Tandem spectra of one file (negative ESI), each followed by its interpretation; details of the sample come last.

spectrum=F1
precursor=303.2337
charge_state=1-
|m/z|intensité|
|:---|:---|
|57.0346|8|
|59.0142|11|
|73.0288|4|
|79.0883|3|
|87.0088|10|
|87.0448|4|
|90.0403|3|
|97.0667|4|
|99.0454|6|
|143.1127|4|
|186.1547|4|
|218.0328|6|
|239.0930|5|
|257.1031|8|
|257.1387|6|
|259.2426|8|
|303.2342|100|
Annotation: Best ion formula, uncertain: C20H31O2-. This scan alone may not settle the call. The spectrum may be mixed. Observed at 266 s. Energy setting: 28.

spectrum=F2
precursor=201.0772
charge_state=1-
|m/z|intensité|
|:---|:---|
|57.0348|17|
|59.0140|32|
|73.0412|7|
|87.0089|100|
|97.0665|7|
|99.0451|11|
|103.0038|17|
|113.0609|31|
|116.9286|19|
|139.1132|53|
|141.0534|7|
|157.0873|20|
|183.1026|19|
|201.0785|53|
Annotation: Best ion formula, uncertain: C9H13O5-. This scan alone may not settle the call. Observed at 266 s. Energy setting: 28.
Peaks: m/z 201.0785 C9H13O5- (precursor); m/z 157.0873 C8H13O3- (CO2 lost); m/z 113.0609 C6H9O2- (C3H4O3 lost); m/z 103.0038 C3H3O4- (C6H10O lost); m/z 99.0451 C5H7O2-; m/z 97.0665 C6H9O-; m/z 87.0089 C3H3O3-; m/z 59.0140 C2H3O2-; m/z 57.0348 C3H5O-

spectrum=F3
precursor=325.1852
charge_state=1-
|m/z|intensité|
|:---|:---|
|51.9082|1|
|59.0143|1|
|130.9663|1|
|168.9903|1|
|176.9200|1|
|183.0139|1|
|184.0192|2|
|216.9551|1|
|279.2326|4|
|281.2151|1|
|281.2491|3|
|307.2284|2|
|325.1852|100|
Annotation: Best ion formula, uncertain: C18H29O3S-. The call may need more than this one scan. Observed at 267 s. Energy setting: 28.

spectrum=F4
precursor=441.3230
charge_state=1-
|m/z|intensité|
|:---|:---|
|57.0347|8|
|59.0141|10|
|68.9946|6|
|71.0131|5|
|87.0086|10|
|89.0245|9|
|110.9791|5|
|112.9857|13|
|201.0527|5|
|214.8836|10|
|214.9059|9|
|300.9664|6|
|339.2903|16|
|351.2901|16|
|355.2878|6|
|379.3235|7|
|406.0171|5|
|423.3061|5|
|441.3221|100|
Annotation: Composition C25H45O6-; not identified further. This scan alone may not settle the call. Observed at 268 s. Energy setting: 28.
Peaks: m/z 441.3221 C25H45O6- (precursor); m/z 379.3235 C24H43O3- (CH2O3 lost); m/z 351.2901 C22H39O3- (C3H6O3 lost); m/z 339.2903 C21H39O3-; m/z 89.0245 C3H5O3-; m/z 87.0086 C3H3O3-; m/z 71.0131 C3H3O2-; m/z 59.0141 C2H3O2-; m/z 57.0347 C3H5O-

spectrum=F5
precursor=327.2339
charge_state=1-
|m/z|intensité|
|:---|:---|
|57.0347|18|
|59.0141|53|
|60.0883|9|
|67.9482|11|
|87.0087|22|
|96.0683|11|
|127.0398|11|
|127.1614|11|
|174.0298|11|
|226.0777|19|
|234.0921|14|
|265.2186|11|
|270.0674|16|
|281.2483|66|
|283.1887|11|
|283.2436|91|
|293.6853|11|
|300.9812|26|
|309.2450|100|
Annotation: Neutral losses: CO2 to 283.2436. By mass alone: 87.0087 C3H3O3-, 59.0141 C2H3O2-, 57.0347 C3H5O-. The spectrum may be mixed. Observed at 269 s. Energy setting: 28.

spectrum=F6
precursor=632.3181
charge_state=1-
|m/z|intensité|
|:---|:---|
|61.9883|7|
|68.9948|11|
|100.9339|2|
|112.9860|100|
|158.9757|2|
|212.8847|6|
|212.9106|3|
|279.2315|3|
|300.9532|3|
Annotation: Best ion formula, uncertain: C28H52NNaO11P-. This ion alone may not settle the call. Observed at 269 s. Energy setting: 28.
Peaks: m/z 112.9860 C2H2NaO4-

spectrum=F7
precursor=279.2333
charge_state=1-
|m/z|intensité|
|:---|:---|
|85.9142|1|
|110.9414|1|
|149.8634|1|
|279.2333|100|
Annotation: Best ion formula, uncertain: C18H31O2-. May be an in-source fragment. Observed at 270 s. Energy setting: 28.

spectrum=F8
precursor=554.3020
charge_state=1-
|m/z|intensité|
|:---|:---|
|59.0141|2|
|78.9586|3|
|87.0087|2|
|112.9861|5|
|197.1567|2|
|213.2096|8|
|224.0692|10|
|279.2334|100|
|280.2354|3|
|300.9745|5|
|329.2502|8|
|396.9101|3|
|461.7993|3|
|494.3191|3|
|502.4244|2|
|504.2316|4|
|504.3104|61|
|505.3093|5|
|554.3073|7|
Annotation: A weak lead: LPC 18:2, C26H50NO7P, [M+Cl]-. Observed at 271 s. Energy setting: 28.
Peaks: m/z 554.3073 C26H50ClNO7P- (precursor); m/z 279.2334 C18H31O2-

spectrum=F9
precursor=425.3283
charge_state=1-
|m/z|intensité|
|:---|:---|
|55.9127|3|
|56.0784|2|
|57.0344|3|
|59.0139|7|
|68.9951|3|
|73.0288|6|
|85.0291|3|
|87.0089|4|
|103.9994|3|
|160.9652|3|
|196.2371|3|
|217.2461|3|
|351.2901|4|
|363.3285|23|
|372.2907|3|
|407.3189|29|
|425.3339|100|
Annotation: Neutral losses: H2O to 407.3189. Formula candidates: C25H45O5- (score 0.96, explains 56%). Under C25H45O5-: assigned ions: 407.3189 C25H43O4-, 363.3285 C24H43O2-, 351.2901 C22H39O3-, 87.0089 C3H3O3-, 85.0291 C4H5O2-, 73.0288 C3H5O2-, 59.0139 C2H3O2-, 57.0344 C3H5O-. Observed at 271 s. Energy setting: 28.

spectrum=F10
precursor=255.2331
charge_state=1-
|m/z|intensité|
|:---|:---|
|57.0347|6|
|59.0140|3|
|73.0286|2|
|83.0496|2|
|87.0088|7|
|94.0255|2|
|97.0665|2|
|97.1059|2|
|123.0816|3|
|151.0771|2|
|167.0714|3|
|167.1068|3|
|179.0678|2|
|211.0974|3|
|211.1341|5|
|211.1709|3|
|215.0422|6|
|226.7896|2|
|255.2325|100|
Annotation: Likely formula C16H32O2 ([M-H]-, ion C16H31O2-). The spectrum may be mixed. Observed at 272 s. Energy setting: 28.

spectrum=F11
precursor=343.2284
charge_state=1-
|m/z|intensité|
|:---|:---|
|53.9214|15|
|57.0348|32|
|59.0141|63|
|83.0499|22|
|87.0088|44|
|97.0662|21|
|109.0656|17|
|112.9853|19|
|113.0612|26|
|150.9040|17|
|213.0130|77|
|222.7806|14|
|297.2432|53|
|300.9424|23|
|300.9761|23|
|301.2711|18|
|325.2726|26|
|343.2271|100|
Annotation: Composition C22H31O3-; not identified further. The spectrum may be mixed. Observed at 273 s. Energy setting: 28.

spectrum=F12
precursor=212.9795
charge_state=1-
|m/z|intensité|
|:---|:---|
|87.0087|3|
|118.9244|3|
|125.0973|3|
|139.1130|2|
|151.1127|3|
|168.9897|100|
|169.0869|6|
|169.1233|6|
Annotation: Likely PFBA, O=C(O)C(F)(F)C(F)(F)C(F)(F)F or a close isomer (C4HF7O2, [M-H]-). Class: Alkyl halides. Observed at 274 s. Energy setting: 28.
Peaks: m/z 168.9897 C3F7- (CO2 lost)
Chance of each structure for C4HF7O2 [M-H]-: PFBA, O=C(O)C(F)(F)C(F)(F)C(F)(F)F 0.49; not listed 0.51

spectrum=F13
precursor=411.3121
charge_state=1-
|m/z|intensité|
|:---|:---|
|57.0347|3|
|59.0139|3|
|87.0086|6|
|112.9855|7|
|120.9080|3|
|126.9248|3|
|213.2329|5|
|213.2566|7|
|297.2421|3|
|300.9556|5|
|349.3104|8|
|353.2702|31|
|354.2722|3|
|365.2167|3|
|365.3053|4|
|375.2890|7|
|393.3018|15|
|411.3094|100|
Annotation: Neutral losses: H2O to 393.3018. Formula candidates: C24H43O5- (score 0.95, explains 49%). Under C24H43O5-: fragment formulas: 393.3018 C24H41O4-, 365.3053 C23H41O3-, 353.2702 C21H37O4-, 349.3104 C23H41O2-, 87.0086 C3H3O3-, 59.0139 C2H3O2-, 57.0347 C3H5O-. Observed at 275 s. Energy setting: 28.

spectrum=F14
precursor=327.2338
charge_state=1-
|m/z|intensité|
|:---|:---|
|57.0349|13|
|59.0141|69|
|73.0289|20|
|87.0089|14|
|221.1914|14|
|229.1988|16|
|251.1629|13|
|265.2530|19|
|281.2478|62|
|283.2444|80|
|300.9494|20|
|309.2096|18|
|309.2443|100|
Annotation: Best ion formula, uncertain: C22H31O2-. The spectrum may be mixed. Observed at 278 s. Energy setting: 28.

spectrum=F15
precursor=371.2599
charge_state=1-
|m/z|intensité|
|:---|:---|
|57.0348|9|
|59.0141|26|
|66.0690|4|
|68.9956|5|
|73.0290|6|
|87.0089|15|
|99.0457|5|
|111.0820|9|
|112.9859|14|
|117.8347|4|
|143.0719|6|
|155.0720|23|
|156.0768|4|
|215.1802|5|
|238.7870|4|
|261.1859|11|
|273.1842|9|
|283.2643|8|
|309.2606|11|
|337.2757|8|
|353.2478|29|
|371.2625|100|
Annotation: Formula candidates: C24H35O3- (score 0.97, explains 71%). Top candidate: [M-H]- of C24H36O3. Under C24H35O3-: fragment formulas: 353.2478 C24H33O2-, 309.2606 C23H33-, 261.1859 C17H25O2-, 215.1802 C16H23-, 155.0720 C8H11O3-, 143.0719 C7H11O3-, 111.0820 C7H11O-, 99.0457 C5H7O2-, 87.0089 C3H3O3-, 73.0290 C3H5O2-, 59.0141 C2H3O2-, 57.0348 C3H5O-. The spectrum may be mixed. Observed at 278 s. Energy setting: 28.

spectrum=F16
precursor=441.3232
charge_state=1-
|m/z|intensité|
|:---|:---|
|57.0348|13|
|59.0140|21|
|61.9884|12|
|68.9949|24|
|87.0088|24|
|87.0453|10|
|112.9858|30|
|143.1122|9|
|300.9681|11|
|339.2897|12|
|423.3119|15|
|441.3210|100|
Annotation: Best ion formula, uncertain: C25H45O6-. This ion alone may not settle the call. Observed at 279 s. Energy setting: 28.
Peaks: m/z 441.3210 C25H45O6- (precursor); m/z 423.3119 C25H43O5- (H2O lost); m/z 339.2897 C21H39O3-; m/z 87.0453 C4H7O2-; m/z 87.0088 C3H3O3-; m/z 59.0140 C2H3O2-; m/z 57.0348 C3H5O-

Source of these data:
Source: Mus musculus
MS platform: Thermo Q Exactive HF hybrid Orbitrap
Run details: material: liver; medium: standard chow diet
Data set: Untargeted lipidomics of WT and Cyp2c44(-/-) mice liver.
